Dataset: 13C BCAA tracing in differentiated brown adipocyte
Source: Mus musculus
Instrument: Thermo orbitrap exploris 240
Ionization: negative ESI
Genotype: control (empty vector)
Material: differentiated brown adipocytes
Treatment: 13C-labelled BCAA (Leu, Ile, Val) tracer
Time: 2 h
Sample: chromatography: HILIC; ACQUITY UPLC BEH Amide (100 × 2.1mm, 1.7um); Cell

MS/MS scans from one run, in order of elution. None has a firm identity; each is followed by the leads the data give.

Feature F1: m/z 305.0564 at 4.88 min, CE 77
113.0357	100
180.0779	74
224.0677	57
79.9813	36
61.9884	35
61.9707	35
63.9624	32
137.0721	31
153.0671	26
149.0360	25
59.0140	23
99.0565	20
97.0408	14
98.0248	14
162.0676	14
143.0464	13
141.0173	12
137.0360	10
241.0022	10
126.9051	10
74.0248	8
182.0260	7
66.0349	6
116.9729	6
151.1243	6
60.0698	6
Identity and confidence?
Ion formula probably C9H13N4O6S-. Estimated probability 0.81.
Peak assignments: 224.0677 = C9H10N3O4- loss of H3NO2S; 180.0779 = C8H10N3O2- loss of CH3NO4S; 162.0676 = C8H8N3O- loss of CH5NO5S; 153.0671 = C7H9N2O2- loss of C2H4N2O4S; 149.0360 = C7H5N2O2- loss of C2H8N2O4S; 143.0464 = C5H7N2O3- loss of C4H6N2O3S; 141.0173 = C4H3N3O3-•; 137.0721 = C7H9N2O- loss of C2H4N2O5S; 137.0360 = C6H5N2O2- loss of C3H8N2O4S; 113.0357 = C4H5N2O2- loss of C5H8N2O4S; 99.0565 = C4H7N2O-; 98.0248 = C4H4NO2-; 97.0408 = C4H5N2O-; 74.0248 = C2H4NO2-; 66.0349 = C4H4N-; 59.0140 = C2H3O2-

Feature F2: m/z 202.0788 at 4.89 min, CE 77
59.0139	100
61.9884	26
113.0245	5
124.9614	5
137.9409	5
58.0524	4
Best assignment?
No confident match or formula.

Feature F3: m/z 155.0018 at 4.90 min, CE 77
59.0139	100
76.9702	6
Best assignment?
Ion formula probably C3H7O5S-. A better scan would help confirm this. Estimated probability 0.87.
Peak assignments: 76.9702 = CHO2S- loss of C2H6O3; 59.0139 = C2H3O2- loss of CH4O3S

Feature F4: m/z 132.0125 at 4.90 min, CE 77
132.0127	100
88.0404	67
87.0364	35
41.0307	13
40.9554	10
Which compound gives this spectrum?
Ion formula probably C4H6NO2S-. Estimated probability 0.81.
Peak assignments: 132.0127 = C4H6NO2S- precursor; 88.0404 = C3H6NO2- loss of CS

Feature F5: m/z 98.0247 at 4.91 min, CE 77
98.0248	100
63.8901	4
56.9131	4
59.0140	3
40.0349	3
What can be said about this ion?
C4H4NO2-; most likely C4H5NO2 as [M-H]-. No structure assigned.

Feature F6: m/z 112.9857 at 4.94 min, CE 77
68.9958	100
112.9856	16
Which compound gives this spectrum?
Likely Trifluoroacetic acid, O=C(O)C(F)(F)F (C2HF3O2, [M-H]-). Likely class: Carboxylic acids and derivatives. Estimated probability 0.82.
Candidates for C2HF3O2 [M-H]-, with the chance of each: Trifluoroacetic acid, O=C(O)C(F)(F)F, p=82%; something else, p=18%
Peak assignments: 112.9856 = C2F3O2- precursor; 68.9958 = CF3- loss of CO2

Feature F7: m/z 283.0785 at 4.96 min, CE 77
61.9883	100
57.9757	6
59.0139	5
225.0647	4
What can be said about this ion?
Small ions: 59.0139 C2H3O2-. Formula candidates: C8H15N2O9- (44% of fragment height).

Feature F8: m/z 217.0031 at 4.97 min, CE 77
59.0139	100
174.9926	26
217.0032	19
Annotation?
Losses from the precursor: C2H2O to 174.9926. Small ions: 59.0139 C2H3O2-. Formula candidates: C4H11O6P2- (36% of fragment height).
